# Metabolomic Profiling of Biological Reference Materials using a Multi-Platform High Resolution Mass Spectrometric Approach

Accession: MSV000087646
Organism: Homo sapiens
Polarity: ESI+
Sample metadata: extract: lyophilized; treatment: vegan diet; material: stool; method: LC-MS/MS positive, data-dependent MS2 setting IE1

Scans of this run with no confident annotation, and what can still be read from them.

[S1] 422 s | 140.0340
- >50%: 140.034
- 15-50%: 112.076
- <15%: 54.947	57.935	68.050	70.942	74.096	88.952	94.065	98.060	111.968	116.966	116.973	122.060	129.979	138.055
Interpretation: Ion formula C6H6NO3+; adduct and structure open. A better scan would help confirm this.

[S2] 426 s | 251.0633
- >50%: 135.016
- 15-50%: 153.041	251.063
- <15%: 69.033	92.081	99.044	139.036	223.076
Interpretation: [M+Na]+ of C9H12N2O5; a weak lead is deoxyuridine, O=c1ccn(C2CC(O)C(CO)O2)c(=O)[nH]1 or something close to it. Estimated probability 0.65.
Chance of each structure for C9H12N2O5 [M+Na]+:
- deoxyuridine, O=c1ccn(C2CC(O)C(CO)O2)c(=O)[nH]1, p=0.17
- not listed, p=0.83
Fragment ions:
- 69.033 C4H5O+
- 99.044 C5H7O2+
- 135.016 C4H4N2NaO2+
- 139.036 C5H8NaO3+
- 251.063 C9H12N2NaO5+ (precursor)

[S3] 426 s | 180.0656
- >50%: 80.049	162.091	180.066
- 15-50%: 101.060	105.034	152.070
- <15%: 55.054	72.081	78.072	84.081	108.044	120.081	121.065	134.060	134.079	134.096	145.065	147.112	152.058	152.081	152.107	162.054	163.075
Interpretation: C9H10NO3+; most likely C9H9NO3 as [M+H]+. No structure assigned.

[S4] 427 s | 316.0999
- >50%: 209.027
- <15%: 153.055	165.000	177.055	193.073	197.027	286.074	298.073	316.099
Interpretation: Best ion formula, uncertain: C17H18NO3S+. Estimated probability 0.61.
Fragment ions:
- 153.055 C8H9O3+
- 165.000 C8H5O2S+
- 177.055 C10H9O3+
- 197.027 C9H9O3S+
- 209.027 C10H9O3S+
- 316.099 C17H18NO3S+ (precursor)

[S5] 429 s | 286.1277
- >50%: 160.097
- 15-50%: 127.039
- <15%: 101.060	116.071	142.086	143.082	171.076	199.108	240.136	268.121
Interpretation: Candidate ion formulas, none certain: C13H20NO6+, score 0.80. Top candidate: [M+H]+ of C13H19NO6. Assuming C13H20NO6+: assigned ions: 160.097 C7H14NO3+, 142.086 C7H12NO2+, 127.039 C6H7O3+, 116.071 C5H10NO2+, 101.060 C5H9O2+. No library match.

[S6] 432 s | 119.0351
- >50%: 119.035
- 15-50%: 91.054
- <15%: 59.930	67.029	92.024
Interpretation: Ion formula C5H3N4+; adduct and structure open. This ion alone may not settle the call.

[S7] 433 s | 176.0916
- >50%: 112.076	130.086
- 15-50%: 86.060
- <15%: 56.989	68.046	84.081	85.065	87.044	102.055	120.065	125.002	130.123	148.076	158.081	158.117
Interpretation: Tentatively 2-aminoheptanedioic acid, NC(CCCCC(=O)O)C(=O)O (C7H13NO4, [M+H]+). Estimated probability 0.59.
Chance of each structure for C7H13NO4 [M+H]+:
- 2-aminoheptanedioic acid, NC(CCCCC(=O)O)C(=O)O, p=0.59
- not listed, p=0.41
Fragment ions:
- 84.081 C5H10N+
- 85.065 C5H9O+
- 86.060 C4H8NO+
- 87.044 C4H7O2+
- 102.055 C4H8NO2+
- 112.076 C6H10NO+
- 120.065 C4H10NO3+
- 130.086 C6H12NO2+
- 158.081 C7H12NO3+

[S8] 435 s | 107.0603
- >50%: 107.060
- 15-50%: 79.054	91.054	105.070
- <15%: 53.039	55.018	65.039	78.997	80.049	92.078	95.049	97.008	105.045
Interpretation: Best ion formula, uncertain: C6H7N2+.

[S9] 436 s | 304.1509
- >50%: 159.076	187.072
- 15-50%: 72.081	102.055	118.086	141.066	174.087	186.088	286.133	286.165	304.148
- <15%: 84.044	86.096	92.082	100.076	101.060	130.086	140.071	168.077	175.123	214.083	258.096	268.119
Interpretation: Small ions: 174.087 C6H12N3O3+, 168.077 C7H10N3O2+, 159.076 C6H11N2O3+, 141.066 C6H9N2O2+, 140.071 C7H10NO2+, 130.086 C6H12NO2+, 118.086 C5H12NO2+, 102.055 C4H8NO2+, 101.060 C5H9O2+, 100.076 C5H10NO+, 86.096 C5H12N+, 84.044 C4H6NO+, 72.081 C4H10N+. No confident formula. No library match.

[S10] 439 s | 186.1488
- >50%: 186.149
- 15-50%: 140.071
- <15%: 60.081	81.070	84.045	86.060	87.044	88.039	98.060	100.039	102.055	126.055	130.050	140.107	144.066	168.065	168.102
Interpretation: Best ion formula, uncertain: C10H20NO2+.

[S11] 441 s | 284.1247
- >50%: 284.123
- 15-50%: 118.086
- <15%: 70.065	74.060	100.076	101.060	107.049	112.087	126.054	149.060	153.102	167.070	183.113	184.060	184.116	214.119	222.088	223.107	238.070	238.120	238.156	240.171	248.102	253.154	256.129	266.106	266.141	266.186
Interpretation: Neutral losses: CO to 256.129, CH2O2 to 238.120. Small ions: 118.086 C5H12NO2+, 112.087 C5H10N3+, 107.049 C7H7O+, 101.060 C5H9O2+, 100.076 C5H10NO+, 74.060 C3H8NO+, 70.065 C4H8N+. Candidate ion formulas, none certain: C12H18N3O5+, score 0.26. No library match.

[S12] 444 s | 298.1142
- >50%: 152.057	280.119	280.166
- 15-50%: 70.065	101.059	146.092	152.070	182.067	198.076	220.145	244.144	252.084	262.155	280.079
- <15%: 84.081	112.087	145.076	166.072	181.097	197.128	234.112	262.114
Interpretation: Best ion formula, uncertain: C11H16N5O5+. A better scan would help confirm this. Estimated probability 0.86.
Fragment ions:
- 70.065 C4H8N+
- 84.081 C5H10N+
- 101.059 C5H9O2+
- 112.087 C5H10N3+
- 145.076 C9H9N2+
- 146.092 C5H12N3O2+
- 152.057 C5H6N5O+
- 166.072 C6H8N5O+
- 181.097 C9H13N2O2+
- 182.067 C6H8N5O2+
- 198.076 C9H12NO4+
- 252.084 C10H12N4O4+•
- 280.079 C11H12N4O5+•

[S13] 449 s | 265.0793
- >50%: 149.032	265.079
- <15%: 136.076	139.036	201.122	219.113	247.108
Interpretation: Likely Thymidine, Cc1cn(C2CC(O)C(CO)O2)c(=O)[nH]c1=O (C10H14N2O5, [M+Na]+). Class: Pyrimidine nucleosides. Estimated probability 0.71.
Chance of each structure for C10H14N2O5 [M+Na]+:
- Thymidine, Cc1cn(C2CC(O)C(CO)O2)c(=O)[nH]c1=O, p=0.71
- not listed, p=0.29
Fragment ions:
- 136.076 C8H10NO+
- 139.036 C5H8NaO3+
- 149.032 C5H6N2NaO2+
- 265.079 C10H14N2NaO5+ (precursor)

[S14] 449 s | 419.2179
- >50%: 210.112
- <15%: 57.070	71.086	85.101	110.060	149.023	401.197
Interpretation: Best ion formula, uncertain: C22H31N2O6+. Estimated probability 0.58.
Fragment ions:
- 57.070 C4H9+
- 71.086 C5H11+
- 85.101 C6H13+
- 110.060 C6H8NO+
- 149.023 C8H5O3+
- 210.112 C11H16NO3+

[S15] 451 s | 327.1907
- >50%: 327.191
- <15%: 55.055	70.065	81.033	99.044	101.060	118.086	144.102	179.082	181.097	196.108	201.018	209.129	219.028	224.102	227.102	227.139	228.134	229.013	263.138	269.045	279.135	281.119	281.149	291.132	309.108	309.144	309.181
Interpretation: Neutral losses: H2O to 309.181, C2H6O to 281.149. Small ions: 144.102 C7H14NO2+, 118.086 C5H12NO2+, 101.060 C5H9O2+, 81.033 C5H5O+, 70.065 C4H8N+, 55.055 C4H7+. No confident formula. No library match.
